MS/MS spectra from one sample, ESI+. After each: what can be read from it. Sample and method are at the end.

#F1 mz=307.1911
81.0705 | 315 C6H9+; 93.0704 | 317 C7H9+; 95.0860 | 303 C7H11+; 107.0859 | 302 C8H11+; 123.0806 | 267 C8H11O+ loss of C10H16O3; 163.0752 | 310 C10H11O2+ loss of C8H16O2; 191.1066 | 347 C12H15O2+ loss of C6H12O2; 205.1222 | 296 C13H17O2+ loss of C5H10O2; 245.0695 | 242; 273.1841 | 248; 289.1797 | 1000 C18H25O3+ loss of H2O; 290.1826 | 308; 291.1945 | 579; 307.1894 | 471 C18H27O4+ precursor
Result: Best ion formula, uncertain: C18H27O4+. Eluted at 4.5 min.

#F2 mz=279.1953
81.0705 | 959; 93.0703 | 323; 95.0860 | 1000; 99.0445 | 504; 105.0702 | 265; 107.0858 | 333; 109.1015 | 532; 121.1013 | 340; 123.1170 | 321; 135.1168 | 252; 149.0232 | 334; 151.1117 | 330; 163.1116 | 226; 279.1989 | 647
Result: Ranked ion formulas (unconfirmed): C17H27O3+ (score 0.89, explains 100%). If C17H27O3+: assigned ions: 163.1116 C11H15O+, 151.1117 C10H15O+, 135.1168 C10H15+, 123.1170 C9H15+, 121.1013 C9H13+, 109.1015 C8H13+, 107.0858 C8H11+, 105.0702 C8H9+, 99.0445 C5H7O2+, 95.0860 C7H11+, 93.0703 C7H9+, 81.0705 C6H9+. Eluted at 4.5 min.

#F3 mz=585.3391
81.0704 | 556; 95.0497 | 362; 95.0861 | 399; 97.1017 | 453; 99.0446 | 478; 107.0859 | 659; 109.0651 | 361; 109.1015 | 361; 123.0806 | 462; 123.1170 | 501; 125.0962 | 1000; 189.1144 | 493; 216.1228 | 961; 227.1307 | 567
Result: Small ions: 125.0962 C8H13O+, 123.1170 C9H15+, 123.0806 C8H11O+, 109.1015 C8H13+, 109.0651 C7H9O+, 107.0859 C8H11+, 99.0446 C5H7O2+, 97.1017 C7H13+, 95.0861 C7H11+, 95.0497 C6H7O+, 81.0704 C6H9+. Ranked ion formulas (unconfirmed): C29H49N2O10+ (score 0.11, explains 100%). Eluted at 4.5 min.

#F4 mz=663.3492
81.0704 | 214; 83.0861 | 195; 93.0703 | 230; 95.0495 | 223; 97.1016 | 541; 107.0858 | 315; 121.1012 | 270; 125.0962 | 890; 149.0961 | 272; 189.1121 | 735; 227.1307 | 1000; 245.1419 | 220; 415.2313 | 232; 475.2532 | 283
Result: Small ions: 149.0961 C10H13O+, 125.0962 C8H13O+, 121.1012 C9H13+, 107.0858 C8H11+, 97.1016 C7H13+, 95.0495 C6H7O+, 93.0703 C7H9+, 83.0861 C6H11+, 81.0704 C6H9+. Ranked ion formulas (unconfirmed): C34H51N2O11+ (score 0.08, explains 100%). Eluted at 4.5 min.

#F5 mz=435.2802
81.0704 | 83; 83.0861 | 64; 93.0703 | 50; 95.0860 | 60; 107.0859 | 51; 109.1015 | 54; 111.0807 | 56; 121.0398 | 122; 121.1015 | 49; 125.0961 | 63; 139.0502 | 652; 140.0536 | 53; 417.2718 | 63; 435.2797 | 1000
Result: Small ions: 139.0502 C6H7N2O2+, 125.0961 C8H13O+, 121.1015 C9H13+, 111.0807 C7H11O+, 109.1015 C8H13+, 107.0859 C8H11+, 95.0860 C7H11+, 93.0703 C7H9+, 83.0861 C6H11+, 81.0704 C6H9+. Eluted at 4.6 min.

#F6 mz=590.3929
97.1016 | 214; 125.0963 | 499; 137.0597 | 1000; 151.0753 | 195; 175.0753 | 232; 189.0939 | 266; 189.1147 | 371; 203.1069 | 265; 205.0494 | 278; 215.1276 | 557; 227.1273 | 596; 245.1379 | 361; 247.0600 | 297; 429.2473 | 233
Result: Small ions: 125.0963 C8H13O+, 97.1016 C7H13+. Eluted at 4.8 min.

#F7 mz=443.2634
81.0705 | 178 C6H9+; 83.0861 | 236 C6H11+; 97.1016 | 771 C7H13+; 107.0858 | 365 C8H11+; 113.9639 | 393; 125.0962 | 1000 C8H13O+; 131.9743 | 172; 135.0804 | 193 C9H11O+; 153.0909 | 183 C9H13O2+; 189.1120 | 334 C9H17O4+; 211.9309 | 300; 217.1430 | 271 C11H21O4+; 227.1273 | 306 C12H19O4+; 443.2647 | 429 C23H39O8+ precursor
Result: Best ion formula, uncertain: C23H39O8+. Eluted at 4.9 min.

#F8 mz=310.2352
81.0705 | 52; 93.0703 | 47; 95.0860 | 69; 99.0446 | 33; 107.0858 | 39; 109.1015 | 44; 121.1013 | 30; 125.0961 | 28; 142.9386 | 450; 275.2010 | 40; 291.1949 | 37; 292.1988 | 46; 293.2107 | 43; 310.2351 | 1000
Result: Best ion formula, uncertain: C16H33NNaO3+. Another ion of the same compound would help confirm this. Eluted at 4.9 min.

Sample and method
Species: Homo sapiens
Instrument: Q Exactive
Run details: material: skin swab
Study: Wide MS Course Group 5 Person 1 through 2
Tags: Human Skin, Metabolomics, Meta-metabolimcs
